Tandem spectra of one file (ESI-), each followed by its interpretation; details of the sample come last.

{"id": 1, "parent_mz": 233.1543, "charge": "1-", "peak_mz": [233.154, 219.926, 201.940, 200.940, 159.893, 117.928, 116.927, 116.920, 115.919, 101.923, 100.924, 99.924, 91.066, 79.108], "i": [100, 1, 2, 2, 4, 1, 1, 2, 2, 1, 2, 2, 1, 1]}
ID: Reads as inorganic or metal-containing ion. It comes off at 51.9 min. CE 30.

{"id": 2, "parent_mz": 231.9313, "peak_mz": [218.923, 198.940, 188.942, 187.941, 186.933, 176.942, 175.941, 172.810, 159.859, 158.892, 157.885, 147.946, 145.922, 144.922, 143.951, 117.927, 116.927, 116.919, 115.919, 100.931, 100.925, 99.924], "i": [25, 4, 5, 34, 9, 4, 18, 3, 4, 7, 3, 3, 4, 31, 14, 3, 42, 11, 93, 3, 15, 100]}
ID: Reads as inorganic or metal-containing ion. It comes off at 51.9 min. CE 30.

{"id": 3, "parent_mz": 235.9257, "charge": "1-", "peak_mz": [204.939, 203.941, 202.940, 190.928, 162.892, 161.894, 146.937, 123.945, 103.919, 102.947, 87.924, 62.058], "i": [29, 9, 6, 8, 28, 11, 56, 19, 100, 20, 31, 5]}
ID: Reads as inorganic or metal-containing ion. It comes off at 52.0 min. CE 30.

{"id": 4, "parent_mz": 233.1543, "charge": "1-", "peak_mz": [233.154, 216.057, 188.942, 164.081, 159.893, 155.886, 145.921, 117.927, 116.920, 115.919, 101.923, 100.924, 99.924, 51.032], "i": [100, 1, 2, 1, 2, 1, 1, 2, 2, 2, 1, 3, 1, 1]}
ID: Reads as inorganic or metal-containing ion. It comes off at 52.2 min. CE 30.

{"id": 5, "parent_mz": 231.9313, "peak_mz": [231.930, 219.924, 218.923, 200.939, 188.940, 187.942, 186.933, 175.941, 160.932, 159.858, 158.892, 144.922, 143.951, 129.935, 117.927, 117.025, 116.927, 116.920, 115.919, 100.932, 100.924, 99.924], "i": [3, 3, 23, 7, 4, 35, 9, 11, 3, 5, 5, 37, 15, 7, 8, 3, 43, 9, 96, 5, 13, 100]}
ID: Reads as inorganic or metal-containing ion. It comes off at 52.2 min. CE 30.

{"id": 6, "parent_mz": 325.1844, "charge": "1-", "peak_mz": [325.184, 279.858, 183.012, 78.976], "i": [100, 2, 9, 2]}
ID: Tentative composition C18H29O3S-. It comes off at 52.3 min. CE 30.

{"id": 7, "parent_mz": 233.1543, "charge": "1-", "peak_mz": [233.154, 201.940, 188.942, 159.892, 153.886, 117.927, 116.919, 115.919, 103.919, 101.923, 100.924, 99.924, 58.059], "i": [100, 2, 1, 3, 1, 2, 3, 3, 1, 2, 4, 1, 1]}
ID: Reads as inorganic or metal-containing ion. It comes off at 52.4 min. CE 30.

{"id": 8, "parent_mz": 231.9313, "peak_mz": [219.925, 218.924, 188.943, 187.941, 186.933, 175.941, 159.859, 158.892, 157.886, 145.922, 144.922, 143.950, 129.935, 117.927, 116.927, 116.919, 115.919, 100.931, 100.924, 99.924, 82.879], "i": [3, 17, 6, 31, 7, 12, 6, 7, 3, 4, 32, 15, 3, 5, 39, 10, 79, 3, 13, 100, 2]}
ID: Reads as inorganic or metal-containing ion. It comes off at 52.5 min. CE 30.

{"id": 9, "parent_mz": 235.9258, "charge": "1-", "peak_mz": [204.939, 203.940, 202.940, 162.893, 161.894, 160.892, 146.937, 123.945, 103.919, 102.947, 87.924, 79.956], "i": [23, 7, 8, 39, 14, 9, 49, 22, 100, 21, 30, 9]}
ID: Reads as inorganic or metal-containing ion. It comes off at 52.6 min. CE 30.

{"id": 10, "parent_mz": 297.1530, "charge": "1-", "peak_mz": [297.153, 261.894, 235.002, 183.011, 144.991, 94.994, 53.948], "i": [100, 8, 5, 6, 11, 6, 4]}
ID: Tentative composition C16H25O3S-. It comes off at 52.7 min. CE 30.

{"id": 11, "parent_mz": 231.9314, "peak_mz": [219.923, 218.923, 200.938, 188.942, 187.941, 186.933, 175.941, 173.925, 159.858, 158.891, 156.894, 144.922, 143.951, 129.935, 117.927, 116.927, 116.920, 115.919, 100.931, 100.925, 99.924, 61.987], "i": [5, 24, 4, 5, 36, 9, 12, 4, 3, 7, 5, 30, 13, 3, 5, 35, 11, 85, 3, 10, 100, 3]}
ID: Reads as inorganic or metal-containing ion. It comes off at 52.8 min. CE 30.

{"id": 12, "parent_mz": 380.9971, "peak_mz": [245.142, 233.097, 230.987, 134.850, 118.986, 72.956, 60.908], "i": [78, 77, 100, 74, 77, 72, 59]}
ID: Reads as inorganic or metal-containing ion. It comes off at 52.8 min. CE 30.

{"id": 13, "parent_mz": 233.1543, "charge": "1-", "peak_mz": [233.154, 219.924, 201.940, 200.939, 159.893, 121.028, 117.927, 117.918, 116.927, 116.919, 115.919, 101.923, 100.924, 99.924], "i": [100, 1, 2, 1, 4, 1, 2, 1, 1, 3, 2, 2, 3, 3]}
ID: Reads as inorganic or metal-containing ion. It comes off at 53.0 min. CE 30.

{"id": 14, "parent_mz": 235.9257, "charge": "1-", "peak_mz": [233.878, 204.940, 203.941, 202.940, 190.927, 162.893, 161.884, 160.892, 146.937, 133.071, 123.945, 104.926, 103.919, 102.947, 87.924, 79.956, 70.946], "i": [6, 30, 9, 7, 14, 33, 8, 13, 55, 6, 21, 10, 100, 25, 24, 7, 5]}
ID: Reads as inorganic or metal-containing ion. It comes off at 53.1 min. CE 30.

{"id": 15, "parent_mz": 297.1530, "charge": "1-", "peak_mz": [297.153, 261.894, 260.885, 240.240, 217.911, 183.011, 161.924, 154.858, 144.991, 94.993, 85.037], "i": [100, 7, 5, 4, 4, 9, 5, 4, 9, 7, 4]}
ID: Tentative composition C16H25O3S-. It comes off at 53.2 min. CE 30.

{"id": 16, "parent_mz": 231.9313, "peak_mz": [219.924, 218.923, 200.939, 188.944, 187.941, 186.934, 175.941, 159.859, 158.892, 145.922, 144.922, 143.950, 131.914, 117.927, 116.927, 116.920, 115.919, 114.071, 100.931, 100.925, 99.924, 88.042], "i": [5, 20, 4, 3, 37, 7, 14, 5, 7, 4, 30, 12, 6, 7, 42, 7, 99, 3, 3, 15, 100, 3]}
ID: Reads as inorganic or metal-containing ion. It comes off at 53.3 min. CE 30.

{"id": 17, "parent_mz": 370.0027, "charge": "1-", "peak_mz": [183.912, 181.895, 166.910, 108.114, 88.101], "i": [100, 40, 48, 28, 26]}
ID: Reads as inorganic or metal-containing ion. It comes off at 53.3 min. CE 30.

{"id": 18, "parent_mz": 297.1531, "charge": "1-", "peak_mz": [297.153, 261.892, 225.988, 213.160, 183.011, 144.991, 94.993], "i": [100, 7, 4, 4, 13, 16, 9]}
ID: Tentative composition C16H25O3S-. It comes off at 53.5 min. CE 30.

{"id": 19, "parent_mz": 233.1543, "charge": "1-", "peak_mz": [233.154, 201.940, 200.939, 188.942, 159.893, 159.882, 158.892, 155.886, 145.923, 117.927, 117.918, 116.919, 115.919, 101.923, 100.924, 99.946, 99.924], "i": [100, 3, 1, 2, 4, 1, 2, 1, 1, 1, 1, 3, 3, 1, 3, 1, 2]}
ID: Reads as inorganic or metal-containing ion. It comes off at 53.5 min. CE 30.

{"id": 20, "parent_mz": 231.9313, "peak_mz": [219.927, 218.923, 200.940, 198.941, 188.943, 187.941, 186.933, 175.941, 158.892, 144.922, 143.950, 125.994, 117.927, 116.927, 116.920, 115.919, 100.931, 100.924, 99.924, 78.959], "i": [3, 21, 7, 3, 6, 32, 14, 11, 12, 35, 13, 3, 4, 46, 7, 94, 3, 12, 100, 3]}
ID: Reads as inorganic or metal-containing ion. It comes off at 53.5 min. CE 30.

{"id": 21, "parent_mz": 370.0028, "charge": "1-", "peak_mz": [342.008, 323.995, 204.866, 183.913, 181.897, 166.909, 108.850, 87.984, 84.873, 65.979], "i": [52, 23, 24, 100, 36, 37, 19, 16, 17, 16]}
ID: Reads as inorganic or metal-containing ion. It comes off at 53.6 min. CE 30.

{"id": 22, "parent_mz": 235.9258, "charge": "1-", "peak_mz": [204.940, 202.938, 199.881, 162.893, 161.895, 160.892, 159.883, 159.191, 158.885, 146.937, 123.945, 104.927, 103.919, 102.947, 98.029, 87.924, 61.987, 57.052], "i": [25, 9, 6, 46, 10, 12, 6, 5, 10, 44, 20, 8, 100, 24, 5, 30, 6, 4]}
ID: Reads as inorganic or metal-containing ion. It comes off at 53.7 min. CE 30.

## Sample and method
Study organism: Reticulitermes speratus
Acquired on: Q Exactive
This injection: isolate: KF_MT552; tissue: King food; organism: Reticulitermes speratus
